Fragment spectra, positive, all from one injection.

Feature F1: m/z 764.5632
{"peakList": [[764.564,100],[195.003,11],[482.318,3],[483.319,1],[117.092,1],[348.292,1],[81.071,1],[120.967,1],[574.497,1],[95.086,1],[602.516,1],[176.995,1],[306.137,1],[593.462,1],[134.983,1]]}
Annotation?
Best ion formula, uncertain: C42H79NNaO9+. This scan alone may not settle the call. It comes off at 6.8 min.

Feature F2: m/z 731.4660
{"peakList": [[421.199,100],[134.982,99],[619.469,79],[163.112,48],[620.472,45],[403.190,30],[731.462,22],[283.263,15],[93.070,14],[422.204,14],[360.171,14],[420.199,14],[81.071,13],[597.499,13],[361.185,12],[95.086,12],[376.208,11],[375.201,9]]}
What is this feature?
Ion C40H69NaO8P+, likely [M+Na]+ of C40H69O8P; structure open. Class: Glycerophospholipids. It comes off at 6.8 min.
Possible structures for C40H69O8P [M+Na]+ (probability): 0.30 CCC=CCC=CCC=CCCCCCCCC(=O)OC(COC(=O)CCCCCCCC=CCC=CCCCCC)COP(=O)(O)OC; 0.11 CCC=CCC=CCC=CCCCCCCCCCC(=O)OC(COC(=O)CCCCCCCC=CCC=CCCC)COP(=O)(O)OC; 0.05 CCC=CCC=CCC=CCC=CCCCCCCCCC(=O)OC(COC(=O)CCCCCCCC=CCCCC)COP(=O)(O)OC; 0.05 CCC=CCC=CCC=CCCCCCC(=O)OC(COC(=O)CCCCCCCCCC=CCC=CCCCCC)COP(=O)(O)OC; 0.49 none of these
Fragment ions: 81.071: C6H9+; 93.070: C7H9+; 95.086: C7H11+; 134.982: CH5NaO4P+; 163.112: C11H15O+; 283.263: C18H35O2+; 403.190: C19H32O7P+; 421.199: C19H34O8P+; 731.462: precursor

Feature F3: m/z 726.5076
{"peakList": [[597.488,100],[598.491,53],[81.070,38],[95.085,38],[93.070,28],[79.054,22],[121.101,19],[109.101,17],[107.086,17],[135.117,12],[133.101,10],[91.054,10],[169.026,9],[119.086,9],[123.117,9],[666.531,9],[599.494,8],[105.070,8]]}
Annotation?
Tentatively CCC=CCC=CCC=CCCCCCCCC(=O)OC(COC(=O)CCCCCCCC=CCC=CCCCCC)COP(=O)(O)OC or a related isomer (C40H69O8P, [M+NH4]+). Class: Glycerophospholipids. It comes off at 6.9 min.
Possible structures for C40H69O8P [M+NH4]+ (probability): 0.64 CCC=CCC=CCC=CCCCCCCCC(=O)OC(COC(=O)CCCCCCCC=CCC=CCCCCC)COP(=O)(O)OC; 0.04 CCC=CCC=CCC=CCCCCCCCCCC(=O)OC(COC(=O)CCCCCCCC=CCC=CCCC)COP(=O)(O)OC; 0.32 none of these
Fragment ions: 79.054: C6H7+; 81.070: C6H9+; 91.054: C7H7+; 93.070: C7H9+; 95.085: C7H11+; 105.070: C8H9+; 107.086: C8H11+; 109.101: C8H13+; 119.086: C9H11+; 121.101: C9H13+; 123.117: C9H15+; 133.101: C10H13+; 135.117: C10H15+; 169.026: C4H10O5P+

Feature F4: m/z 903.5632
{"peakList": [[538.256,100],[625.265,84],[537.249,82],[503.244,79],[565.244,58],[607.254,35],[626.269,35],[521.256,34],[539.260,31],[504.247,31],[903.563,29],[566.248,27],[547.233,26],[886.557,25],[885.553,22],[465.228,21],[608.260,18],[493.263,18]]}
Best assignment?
Ion C55H75N4O7+, likely [M+H]+ of C55H74N4O7; structure open. Class: Tetrapyrroles and derivatives. This scan alone may not settle the call. It comes off at 6.9 min.
Possible structures for C55H74N4O7 [M+H]+ (probability): 0.09 C=Cc1c(C)c2cc3nc(c4c5nc(cc6[nH]c(cc1[nH]2)c(C)c6CC)C(C)=C5C(=O)OC4(O)C(=O)OC)C(CCC(=O)OCC=C(C)CCCC(C)CCCC(C)CCCC(C)C)C3C; 0.05 CCC1=C(C)C2=NC1=CC1=C(C)C3=C(O)C(O)(C(=O)OC)C(=C4NC(=CC5=NC(=C2)C(C(C)=O)=C5C)C(C)C4CCC(=O)OCC=C(C)CCCC(C)CCCC(C)CCCC(C)C)C3=N1; 0.86 none of these
Fragment ions: 537.249: C32H33N4O4+; 547.233: C33H31N4O4+; 565.244: C33H33N4O5+; 607.254: C35H35N4O6+; 608.260: C35H36N4O6+•; 625.265: C35H37N4O7+; 885.553: C55H73N4O6+; 886.557: C55H74N4O6+•; 903.563: precursor

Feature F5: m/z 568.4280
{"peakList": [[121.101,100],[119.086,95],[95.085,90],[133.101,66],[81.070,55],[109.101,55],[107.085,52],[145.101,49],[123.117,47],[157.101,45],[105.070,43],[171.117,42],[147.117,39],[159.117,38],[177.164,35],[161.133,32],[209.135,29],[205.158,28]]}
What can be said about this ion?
Fragments with one fitting formula: 171.117 C13H15+, 161.133 C12H17+, 159.117 C12H15+, 157.101 C12H13+, 147.117 C11H15+, 145.101 C11H13+, 133.101 C10H13+, 123.117 C9H15+, 121.101 C9H13+, 119.086 C9H11+, 109.101 C8H13+, 107.085 C8H11+, 105.070 C8H9+, 95.085 C7H11+, 81.070 C6H9+. It comes off at 6.9 min.

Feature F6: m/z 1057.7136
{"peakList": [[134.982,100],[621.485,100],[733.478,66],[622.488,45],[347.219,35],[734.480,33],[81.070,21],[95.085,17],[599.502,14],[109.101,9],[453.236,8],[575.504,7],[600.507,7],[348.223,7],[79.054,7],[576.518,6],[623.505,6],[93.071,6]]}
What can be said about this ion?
Fragments with one fitting formula: 109.101 C8H13+, 95.085 C7H11+, 93.071 C7H9+, 81.070 C6H9+, 79.054 C6H7+. It comes off at 6.9 min.

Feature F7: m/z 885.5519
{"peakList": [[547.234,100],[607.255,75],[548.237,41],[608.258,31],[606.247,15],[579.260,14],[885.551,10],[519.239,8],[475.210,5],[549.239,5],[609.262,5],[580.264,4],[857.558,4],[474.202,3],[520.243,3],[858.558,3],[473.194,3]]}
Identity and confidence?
Ion C55H73N4O6+, likely [M+H]+ of C55H72N4O6; structure open. Class: Tetrapyrroles and derivatives. It comes off at 6.9 min.
Possible structures for C55H72N4O6 [M+H]+ (probability): 0.30 C=CC1=C(C)C2=NC1=CC1=NC(=C(CC)C1=CO)C=c1[nH]c3c(c1C)C(=O)C(C(=O)OC)C=3C1=NC(=C2)C(C)C1CCC(=O)OCC=C(C)CCCC(C)CCCC(C)CCCC(C)C; 0.07 C=CC1=C(C)C2=NC1=CC1=NC(=CC3=NC4=C(C5=NC(=C2)C(C)C5CCC(=O)OCC=C(C)CCCC(C)CCCC(C)CCCC(C)C)C(O)(C(=O)OC)C(=O)C4=C3C)C(CC)=C1C; 0.04 C=CC1=C2C=C3N=C(C=c4[nH]c5c(c4C)C(=O)C(C(=O)OC)C=5C4=NC(=CC(=N2)C1=CO)C(C)C4CCC(=O)OCC=C(C)CCCC(C)CCCC(C)CCCC(C)C)C(CC)=C3C; 0.59 none of these
Fragment ions: 519.239: C32H31N4O3+; 547.234: C33H31N4O4+; 579.260: C34H35N4O5+; 606.247: C35H34N4O6+•; 607.255: C35H35N4O6+; 857.558: C54H73N4O5+; 885.551: precursor

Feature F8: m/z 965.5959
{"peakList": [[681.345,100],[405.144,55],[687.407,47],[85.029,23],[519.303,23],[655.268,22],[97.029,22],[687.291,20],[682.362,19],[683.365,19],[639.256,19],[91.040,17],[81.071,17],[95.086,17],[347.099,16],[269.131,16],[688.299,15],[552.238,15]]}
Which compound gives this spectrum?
Fragments with one fitting formula: 97.029 C5H5O2+, 95.086 C7H11+, 91.040 C3H7O3+, 85.029 C4H5O2+, 81.071 C6H9+. It comes off at 6.9 min.

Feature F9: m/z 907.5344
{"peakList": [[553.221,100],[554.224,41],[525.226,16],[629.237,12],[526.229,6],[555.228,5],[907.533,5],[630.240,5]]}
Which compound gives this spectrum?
Best ion formula, uncertain: C55H72N4NaO6+. It comes off at 6.9 min.
Possible structures for C55H72N4O6 [M+Na]+ (probability): 0.13 Pheophytin-b, C=Cc1c(C)c2cc3nc(c4c5[nH]c(cc6nc(cc1[nH]2)C(C=O)=C6CC)c(C)c5C(=O)C4C(=O)OC)C(CCC(=O)OCC=C(C)CCCC(C)CCCC(C)CCCC(C)C)C3C; 0.87 none of these

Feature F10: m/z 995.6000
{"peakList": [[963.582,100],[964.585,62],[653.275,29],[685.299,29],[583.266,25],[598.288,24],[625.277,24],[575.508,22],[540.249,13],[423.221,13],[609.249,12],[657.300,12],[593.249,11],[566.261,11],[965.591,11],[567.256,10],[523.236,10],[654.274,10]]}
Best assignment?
No confident match or formula. It comes off at 6.9 min.

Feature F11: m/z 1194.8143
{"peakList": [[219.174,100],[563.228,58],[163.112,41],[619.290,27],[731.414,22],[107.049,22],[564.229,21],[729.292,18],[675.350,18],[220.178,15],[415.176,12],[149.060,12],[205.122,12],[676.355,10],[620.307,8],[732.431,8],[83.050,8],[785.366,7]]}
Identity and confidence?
Likely Antioxidant 1010, CC(C)(C)c1cc(CCC(=O)OCC(COC(=O)CCc2cc(C(C)(C)C)c(O)c(C(C)(C)C)c2)(COC(=O)CCc2cc(C(C)(C)C)c(O)c(C(C)(C)C)c2)COC(=O)CCc2cc(C(C)(C)C)c(O)c(C(C)(C)C)c2)cc(C(C)(C)C)c1O (C73H108O12, [M+NH4]+). It comes off at 6.9 min.
Possible structures for C73H108O12 [M+NH4]+ (probability): 0.83 Antioxidant 1010, CC(C)(C)c1cc(CCC(=O)OCC(COC(=O)CCc2cc(C(C)(C)C)c(O)c(C(C)(C)C)c2)(COC(=O)CCc2cc(C(C)(C)C)c(O)c(C(C)(C)C)c2)COC(=O)CCc2cc(C(C)(C)C)c(O)c(C(C)(C)C)c2)cc(C(C)(C)C)c1O; 0.17 none of these
Fragment ions: 83.050: C5H7O+; 107.049: C7H7O+ hydroxybenzyl; 149.060: C9H9O2+; 163.112: C11H15O+; 205.122: C13H17O2+; 219.174: C15H23O+ from *Cc1cc(C(C)(C)C)c(O)c(C(C)(C)C)c1; 415.176: C23H27O7+; 675.350: C40H51O9+; 729.292: C41H45O12+; 731.414: C44H59O9+; 732.431: C40H62NO11+

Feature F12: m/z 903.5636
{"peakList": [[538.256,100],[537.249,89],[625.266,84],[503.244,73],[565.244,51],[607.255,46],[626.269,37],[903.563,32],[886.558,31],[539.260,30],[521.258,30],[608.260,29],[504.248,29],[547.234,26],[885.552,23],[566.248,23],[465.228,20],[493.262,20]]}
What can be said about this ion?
Best ion formula, uncertain: C55H75N4O7+. This scan alone may not settle the call. It comes off at 7.0 min.
Possible structures for C55H74N4O7 [M+H]+ (probability): 0.07 C=Cc1c(C)c2cc3nc(c4c5nc(cc6[nH]c(cc1[nH]2)c(C)c6CC)C(C)=C5C(=O)OC4(O)C(=O)OC)C(CCC(=O)OCC=C(C)CCCC(C)CCCC(C)CCCC(C)C)C3C; 0.04 CCC1=C(C)C2=NC1=CC1=C(C)C3=C(O)C(O)(C(=O)OC)C(=C4NC(=CC5=NC(=C2)C(C(C)=O)=C5C)C(C)C4CCC(=O)OCC=C(C)CCCC(C)CCCC(C)CCCC(C)C)C3=N1; 0.89 none of these
Fragment ions: 521.258: C34H35NO4+•; 537.249: C32H33N4O4+; 547.234: C33H31N4O4+; 565.244: C33H33N4O5+; 607.255: C35H35N4O6+; 608.260: C35H36N4O6+•; 625.266: C35H37N4O7+; 885.552: C55H73N4O6+; 886.558: C55H74N4O6+•; 903.563: precursor

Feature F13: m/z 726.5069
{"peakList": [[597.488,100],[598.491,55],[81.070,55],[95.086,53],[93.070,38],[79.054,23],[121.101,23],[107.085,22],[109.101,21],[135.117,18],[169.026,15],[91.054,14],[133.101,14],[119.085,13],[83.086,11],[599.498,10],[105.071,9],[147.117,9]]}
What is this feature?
Tentatively CCC=CCC=CCC=CCCCCCCCC(=O)OC(COC(=O)CCCCCCCC=CCC=CCCCCC)COP(=O)(O)OC or a related isomer (C40H69O8P, [M+NH4]+). Class: Glycerophospholipids. It comes off at 7.0 min.
Possible structures for C40H69O8P [M+NH4]+ (probability): 0.65 CCC=CCC=CCC=CCCCCCCCC(=O)OC(COC(=O)CCCCCCCC=CCC=CCCCCC)COP(=O)(O)OC; 0.04 CCC=CCC=CCC=CCCCCCCCCCC(=O)OC(COC(=O)CCCCCCCC=CCC=CCCC)COP(=O)(O)OC; 0.31 none of these
Fragment ions: 79.054: C6H7+; 81.070: C6H9+; 83.086: C6H11+; 91.054: C7H7+; 93.070: C7H9+; 95.086: C7H11+; 107.085: C8H11+; 109.101: C8H13+; 119.085: C9H11+; 121.101: C9H13+; 133.101: C10H13+; 135.117: C10H15+; 147.117: C11H15+; 169.026: C4H10O5P+

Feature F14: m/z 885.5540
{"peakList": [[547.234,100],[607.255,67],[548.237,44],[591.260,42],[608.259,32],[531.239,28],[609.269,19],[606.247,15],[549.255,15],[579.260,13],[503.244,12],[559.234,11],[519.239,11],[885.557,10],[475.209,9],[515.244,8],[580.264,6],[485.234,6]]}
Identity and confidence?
Ion C55H73N4O6+, likely [M+H]+ of C55H72N4O6; structure open. Class: Tetrapyrroles and derivatives. It comes off at 7.0 min.
Possible structures for C55H72N4O6 [M+H]+ (probability): 0.30 Pheophytin-b, C=Cc1c(C)c2cc3nc(c4c5[nH]c(cc6nc(cc1[nH]2)C(C=O)=C6CC)c(C)c5C(=O)C4C(=O)OC)C(CCC(=O)OCC=C(C)CCCC(C)CCCC(C)CCCC(C)C)C3C; 0.04 C=Cc1c(C=O)c2cc3nc(c4c5[nH]c(cc6nc(cc1[nH]2)C(C)=C6CC)c(C)c5C(=O)C4C(=O)OC)C(CCC(=O)OCC=C(C)CCCC(C)CCCC(C)CCCC(C)C)C3C; 0.04 C=CC1=C(C)C2=NC1=CC1=NC(=CC3=NC4=C(C5=NC(=C2)C(C)C5CCC(=O)OCC=C(C)CCCC(C)CCCC(C)CCCC(C)C)C(O)(C(=O)OC)C(=O)C4=C3C)C(CC)=C1C; 0.62 none of these
Fragment ions: 475.209: C29H31O6+; 519.239: C32H31N4O3+; 531.239: C33H31N4O3+; 547.234: C33H31N4O4+; 559.234: C34H31N4O4+; 579.260: C34H35N4O5+; 591.260: C35H35N4O5+; 606.247: C35H34N4O6+•; 607.255: C35H35N4O6+; 609.269: C35H37N4O6+; 885.557: precursor

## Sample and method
Organism: Zea mays with Bacillus subtilis
MS platform: Q-Exactive
Preparation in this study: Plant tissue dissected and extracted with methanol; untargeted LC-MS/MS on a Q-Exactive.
Run details: extract: methanol; treatment: Bacillus subtilis inoculation; material: corn plant tissue
Data set: Corn-Bacillus Interaction V
Repository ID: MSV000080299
